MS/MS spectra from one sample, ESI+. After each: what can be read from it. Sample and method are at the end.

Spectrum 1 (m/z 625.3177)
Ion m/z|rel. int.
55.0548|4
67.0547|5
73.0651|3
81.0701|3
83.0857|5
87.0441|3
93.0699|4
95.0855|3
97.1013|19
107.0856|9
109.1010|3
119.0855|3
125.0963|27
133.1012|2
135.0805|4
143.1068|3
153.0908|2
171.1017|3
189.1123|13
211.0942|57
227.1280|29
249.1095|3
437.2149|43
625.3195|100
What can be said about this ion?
Ion formula probably C30H50NaO12+. RT = 291 s.
Peak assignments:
- m/z 625.3195 C30H50NaO12+ (precursor)
- m/z 249.1095 C12H18NaO4+
- m/z 227.1280 C12H19O4+
- m/z 211.0942 C9H16NaO4+
- m/z 189.1123 C9H17O4+
- m/z 171.1017 C9H15O3+
- m/z 153.0908 C9H13O2+
- m/z 143.1068 C8H15O2+
- m/z 135.0805 C9H11O+
- m/z 119.0855 C9H11+
- m/z 109.1010 C8H13+
- m/z 107.0856 C8H11+
- m/z 97.1013 C7H13+
- m/z 95.0855 C7H11+
- m/z 93.0699 C7H9+
- m/z 87.0441 C4H7O2+
- m/z 83.0857 C6H11+
- m/z 81.0701 C6H9+
- m/z 73.0651 C4H9O+
- m/z 67.0547 C5H7+
- m/z 55.0548 C4H7+

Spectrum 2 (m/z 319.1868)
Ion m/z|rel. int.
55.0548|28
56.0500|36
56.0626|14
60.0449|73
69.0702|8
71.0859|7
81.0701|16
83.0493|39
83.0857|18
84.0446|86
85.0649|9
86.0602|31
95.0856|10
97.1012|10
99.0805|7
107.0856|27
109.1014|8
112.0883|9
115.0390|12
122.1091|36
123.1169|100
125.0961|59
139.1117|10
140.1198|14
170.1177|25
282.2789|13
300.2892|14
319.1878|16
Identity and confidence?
Ion formula probably C17H28NaO4+. A better scan would help confirm this. RT = 294 s.
Peak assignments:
- m/z 319.1878 C17H28NaO4+ (precursor)
- m/z 139.1117 C9H15O+
- m/z 123.1169 C9H15+
- m/z 115.0390 C5H7O3+
- m/z 109.1014 C8H13+
- m/z 107.0856 C8H11+
- m/z 99.0805 C6H11O+
- m/z 97.1012 C7H13+
- m/z 95.0856 C7H11+
- m/z 85.0649 C5H9O+
- m/z 83.0857 C6H11+
- m/z 83.0493 C5H7O+
- m/z 81.0701 C6H9+
- m/z 71.0859 C5H11+
- m/z 69.0702 C5H9+
- m/z 55.0548 C4H7+

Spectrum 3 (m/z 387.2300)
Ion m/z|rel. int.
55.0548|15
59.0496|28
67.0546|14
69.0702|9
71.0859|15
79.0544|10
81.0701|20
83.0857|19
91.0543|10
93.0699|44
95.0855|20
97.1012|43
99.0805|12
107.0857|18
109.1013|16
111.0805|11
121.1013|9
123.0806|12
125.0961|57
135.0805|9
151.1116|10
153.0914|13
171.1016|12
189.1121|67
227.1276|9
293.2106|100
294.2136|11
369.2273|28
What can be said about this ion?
Ion formula probably C22H31N2O4+. A better scan would help confirm this. RT = 294 s.
Peak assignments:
- m/z 293.2106 C18H29O3+ loss of C4H2N2O
- m/z 227.1276 C12H19O4+
- m/z 189.1121 C9H17O4+
- m/z 171.1016 C9H15O3+
- m/z 153.0914 C9H13O2+
- m/z 151.1116 C10H15O+
- m/z 135.0805 C9H11O+
- m/z 123.0806 C8H11O+
- m/z 111.0805 C7H11O+
- m/z 109.1013 C8H13+
- m/z 107.0857 C8H11+
- m/z 99.0805 C6H11O+
- m/z 97.1012 C7H13+
- m/z 95.0855 C7H11+
- m/z 93.0699 C7H9+
- m/z 91.0543 C7H7+
- m/z 83.0857 C6H11+
- m/z 81.0701 C6H9+
- m/z 79.0544 C6H7+
- m/z 71.0859 C5H11+
- m/z 69.0702 C5H9+
- m/z 67.0546 C5H7+
- m/z 59.0496 C3H7O+
- m/z 55.0548 C4H7+

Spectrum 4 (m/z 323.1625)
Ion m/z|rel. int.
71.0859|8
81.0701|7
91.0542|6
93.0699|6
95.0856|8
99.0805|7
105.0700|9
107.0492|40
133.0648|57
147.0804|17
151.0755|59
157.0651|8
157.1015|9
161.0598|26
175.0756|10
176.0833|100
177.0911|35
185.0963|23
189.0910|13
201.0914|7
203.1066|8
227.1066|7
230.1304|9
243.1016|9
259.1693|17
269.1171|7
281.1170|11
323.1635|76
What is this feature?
Formula candidates: C21H23O3+, score 0.47. Mass differences fit C3H6 to 281.1170. Low-mass fragments fit 157.1015 C12H13+, 105.0700 C8H9+, 95.0856 C7H11+, 93.0699 C7H9+, 91.0542 C7H7+, 81.0701 C6H9+, 71.0859 C5H11+. RT = 296 s

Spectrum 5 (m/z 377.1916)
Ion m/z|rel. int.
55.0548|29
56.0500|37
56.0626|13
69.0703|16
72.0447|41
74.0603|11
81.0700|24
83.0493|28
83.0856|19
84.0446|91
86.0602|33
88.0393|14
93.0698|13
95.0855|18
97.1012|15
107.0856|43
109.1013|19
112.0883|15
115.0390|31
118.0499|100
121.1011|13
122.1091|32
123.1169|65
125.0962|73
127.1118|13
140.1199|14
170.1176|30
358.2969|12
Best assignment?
Formula candidates: C16H29N2O8+, score 0.35. Low-mass fragments fit 123.1169 C9H15+, 118.0499 C4H8NO3+, 115.0390 C5H7O3+, 109.1013 C8H13+, 107.0856 C8H11+, 97.1012 C7H13+, 95.0855 C7H11+, 93.0698 C7H9+, 88.0393 C3H6NO2+, 86.0602 C4H8NO+, 84.0446 C4H6NO+, 83.0856 C6H11+, 83.0493 C5H7O+, 81.0700 C6H9+, 74.0603 C3H8NO+, 72.0447 C3H6NO+, 69.0703 C5H9+, 56.0500 C3H6N+, 55.0548 C4H7+. Possible markers: 84.0446 (glutamate or glutamine fragment). RT = 296 s

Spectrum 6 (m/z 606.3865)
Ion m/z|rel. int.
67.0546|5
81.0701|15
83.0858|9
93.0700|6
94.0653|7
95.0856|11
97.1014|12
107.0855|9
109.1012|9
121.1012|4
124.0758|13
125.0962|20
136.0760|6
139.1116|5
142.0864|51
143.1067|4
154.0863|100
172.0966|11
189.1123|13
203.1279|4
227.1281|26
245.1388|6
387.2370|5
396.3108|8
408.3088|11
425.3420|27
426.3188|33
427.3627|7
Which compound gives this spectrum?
Ion formula probably C30H56NO11+. A better scan would help confirm this. RT = 296 s.
Peak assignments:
- m/z 425.3420 C29H45O2+
- m/z 396.3108 C23H42NO4+
- m/z 387.2370 C20H35O7+
- m/z 245.1388 C12H21O5+
- m/z 227.1281 C12H19O4+
- m/z 203.1279 C10H19O4+
- m/z 189.1123 C9H17O4+
- m/z 172.0966 C8H14NO3+
- m/z 154.0863 C8H12NO2+
- m/z 143.1067 C8H15O2+
- m/z 139.1116 C9H15O+
- m/z 109.1012 C8H13+
- m/z 107.0855 C8H11+
- m/z 97.1014 C7H13+
- m/z 95.0856 C7H11+
- m/z 93.0700 C7H9+
- m/z 83.0858 C6H11+
- m/z 81.0701 C6H9+
- m/z 67.0546 C5H7+

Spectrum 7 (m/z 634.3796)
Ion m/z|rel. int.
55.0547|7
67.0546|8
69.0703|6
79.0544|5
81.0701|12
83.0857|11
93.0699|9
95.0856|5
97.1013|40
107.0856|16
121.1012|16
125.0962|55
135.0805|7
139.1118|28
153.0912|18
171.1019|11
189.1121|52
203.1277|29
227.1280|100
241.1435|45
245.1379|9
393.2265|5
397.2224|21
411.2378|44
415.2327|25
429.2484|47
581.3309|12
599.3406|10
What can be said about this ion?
Ion formula probably C31H56NO12+. RT = 296 s.
Peak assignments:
- m/z 599.3406 C31H51O11+ loss of H2O + NH3
- m/z 581.3309 C31H49O10+ loss of 2 H2O + NH3
- m/z 429.2484 C22H37O8+
- m/z 415.2327 C21H35O8+
- m/z 411.2378 C22H35O7+
- m/z 397.2224 C21H33O7+
- m/z 245.1379 C12H21O5+
- m/z 241.1435 C13H21O4+
- m/z 227.1280 C12H19O4+
- m/z 203.1277 C10H19O4+
- m/z 189.1121 C9H17O4+
- m/z 171.1019 C9H15O3+
- m/z 153.0912 C9H13O2+
- m/z 139.1118 C9H15O+
- m/z 135.0805 C9H11O+
- m/z 107.0856 C8H11+
- m/z 97.1013 C7H13+
- m/z 95.0856 C7H11+
- m/z 93.0699 C7H9+
- m/z 83.0857 C6H11+
- m/z 81.0701 C6H9+
- m/z 79.0544 C6H7+
- m/z 69.0703 C5H9+
- m/z 67.0546 C5H7+
- m/z 55.0547 C4H7+

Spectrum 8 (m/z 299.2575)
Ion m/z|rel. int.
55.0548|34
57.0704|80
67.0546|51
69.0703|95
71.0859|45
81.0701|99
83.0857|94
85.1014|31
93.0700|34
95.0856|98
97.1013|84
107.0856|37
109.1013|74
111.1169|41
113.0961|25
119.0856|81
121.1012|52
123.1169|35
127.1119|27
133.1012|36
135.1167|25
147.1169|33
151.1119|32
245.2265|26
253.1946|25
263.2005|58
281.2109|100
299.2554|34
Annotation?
Ion formula C18H35O3+; adduct and structure open. RT = 297 s.
Peak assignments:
- m/z 299.2554 C18H35O3+ (precursor)
- m/z 245.2265 C18H29+ loss of 3 H2O
- m/z 151.1119 C10H15O+
- m/z 147.1169 C11H15+
- m/z 135.1167 C10H15+
- m/z 127.1119 C8H15O+
- m/z 123.1169 C9H15+
- m/z 119.0856 C9H11+
- m/z 113.0961 C7H13O+
- m/z 111.1169 C8H15+
- m/z 109.1013 C8H13+
- m/z 107.0856 C8H11+
- m/z 97.1013 C7H13+
- m/z 95.0856 C7H11+
- m/z 93.0700 C7H9+
- m/z 85.1014 C6H13+
- m/z 83.0857 C6H11+
- m/z 81.0701 C6H9+
- m/z 71.0859 C5H11+
- m/z 69.0703 C5H9+
- m/z 67.0546 C5H7+
- m/z 57.0704 C4H9+
- m/z 55.0548 C4H7+

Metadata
Organism or sample type: Homo sapiens
Instrument: Q Exactive
Preparation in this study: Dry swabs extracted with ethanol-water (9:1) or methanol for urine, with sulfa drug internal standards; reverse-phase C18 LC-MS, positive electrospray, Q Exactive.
Run details: method: C18 positive ESI, Q Exactive; extract: ethanol-water (9:1); material: nasal cavity; clinical group: healthy
Dataset: Amerindians UrbanizationGradient
Tags: feces, urine, skin, urban
Accession: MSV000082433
